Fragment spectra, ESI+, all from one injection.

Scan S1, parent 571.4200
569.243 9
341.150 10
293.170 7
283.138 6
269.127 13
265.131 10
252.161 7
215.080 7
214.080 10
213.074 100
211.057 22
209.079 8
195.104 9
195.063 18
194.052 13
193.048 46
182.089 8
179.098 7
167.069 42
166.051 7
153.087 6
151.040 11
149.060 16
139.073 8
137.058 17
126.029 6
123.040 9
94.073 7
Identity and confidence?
Likely formula C32H58O8 ([M+H]+, ion C32H59O8+). This ion alone may not settle the call. Estimated probability 0.79. tR 605 s.
Peak formulas, by exact mass: 167.069 C9H11O3+; 193.048 C10H9O4+; 195.063 C10H11O4+; 209.079 C11H13O4+; 213.074 C10H13O5+; 283.138 C11H23O8+

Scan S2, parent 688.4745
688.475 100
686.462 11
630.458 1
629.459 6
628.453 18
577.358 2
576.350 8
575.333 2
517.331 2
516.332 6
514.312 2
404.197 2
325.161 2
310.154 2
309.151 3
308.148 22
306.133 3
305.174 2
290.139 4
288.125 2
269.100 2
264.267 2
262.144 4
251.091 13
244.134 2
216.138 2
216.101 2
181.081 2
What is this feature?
Neutral losses: C2H4O2 to 628.453. Formula candidates: C40H66NO8+, score 0.36. tR 611 s.

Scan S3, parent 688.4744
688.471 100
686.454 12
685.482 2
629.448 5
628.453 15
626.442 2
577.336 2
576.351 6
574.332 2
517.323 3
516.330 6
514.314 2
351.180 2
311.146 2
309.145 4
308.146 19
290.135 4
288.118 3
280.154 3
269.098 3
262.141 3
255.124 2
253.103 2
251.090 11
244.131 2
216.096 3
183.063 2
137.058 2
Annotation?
Neutral losses: C2H4O2 to 628.453. tR 612 s.

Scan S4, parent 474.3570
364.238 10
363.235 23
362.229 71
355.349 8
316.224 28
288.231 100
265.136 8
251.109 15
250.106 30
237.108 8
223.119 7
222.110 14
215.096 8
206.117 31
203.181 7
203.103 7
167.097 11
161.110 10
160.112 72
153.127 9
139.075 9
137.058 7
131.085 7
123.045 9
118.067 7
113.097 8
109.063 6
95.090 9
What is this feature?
Best ion formula, uncertain: C29H48NO4+. Class: Piperidines. Estimated probability 0.81. tR 613 s.
Peak formulas, by exact mass: 113.097 C7H13O+; 131.085 C10H11+; 139.075 C8H11O2+; 153.127 C10H17O+; 160.112 C11H14N+; 206.117 C12H16NO2+; 250.106 C13H16NO4+; 288.231 C19H30NO+; 316.224 C20H30NO2+; 362.229 C21H32NO4+

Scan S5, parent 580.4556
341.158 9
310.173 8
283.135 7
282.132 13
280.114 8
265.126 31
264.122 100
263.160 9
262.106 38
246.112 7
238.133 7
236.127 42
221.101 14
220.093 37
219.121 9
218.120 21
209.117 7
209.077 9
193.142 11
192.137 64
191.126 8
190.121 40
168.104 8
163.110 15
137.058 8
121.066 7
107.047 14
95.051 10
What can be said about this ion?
By mass alone: 121.066 C8H9O+. tR 615 s.

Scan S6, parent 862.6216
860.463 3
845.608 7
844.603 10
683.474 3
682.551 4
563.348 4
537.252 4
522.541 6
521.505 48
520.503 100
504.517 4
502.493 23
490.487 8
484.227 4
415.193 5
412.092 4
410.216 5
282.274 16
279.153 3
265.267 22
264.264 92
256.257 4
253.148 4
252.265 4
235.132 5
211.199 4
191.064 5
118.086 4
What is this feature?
Ion formula C46H88NO13+; adduct and structure open. A better scan would help confirm this. tR 618 s.

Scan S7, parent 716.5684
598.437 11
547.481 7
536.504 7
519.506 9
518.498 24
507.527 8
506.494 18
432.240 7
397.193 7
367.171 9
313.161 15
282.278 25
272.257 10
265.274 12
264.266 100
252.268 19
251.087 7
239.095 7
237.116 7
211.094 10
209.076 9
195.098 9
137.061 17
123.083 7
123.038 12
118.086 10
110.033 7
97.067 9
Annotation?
Tentatively the lipid HexCer 34:1;O3 (C40H77NO9, [M+H]+). A better scan would help confirm this. Estimated probability 0.69. tR 634 s.
Peak formulas, by exact mass: 118.086 C5H12NO2+; 211.094 C11H15O4+; 252.268 C17H34N+; 264.266 C18H34N+; 272.257 C16H34NO2+; 282.278 C18H36NO+; 313.161 C16H25O6+; 367.171 C19H27O7+; 506.494 C33H64NO2+; 536.504 C34H66NO3+; 598.437 C34H62O8+•

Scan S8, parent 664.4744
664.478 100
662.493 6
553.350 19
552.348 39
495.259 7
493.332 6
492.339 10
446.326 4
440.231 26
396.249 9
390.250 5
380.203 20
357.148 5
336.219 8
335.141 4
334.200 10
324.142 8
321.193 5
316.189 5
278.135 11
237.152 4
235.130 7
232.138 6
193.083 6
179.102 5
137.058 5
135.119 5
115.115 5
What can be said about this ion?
No annotation. tR 637 s.

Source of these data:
MS platform: maXis
Study design: Fecal sample LC-MS/MS data from patients with varying inflammatory bowel disease severity.
Sample: run type: blank
Study: IBD Severity
Keywords: IBD
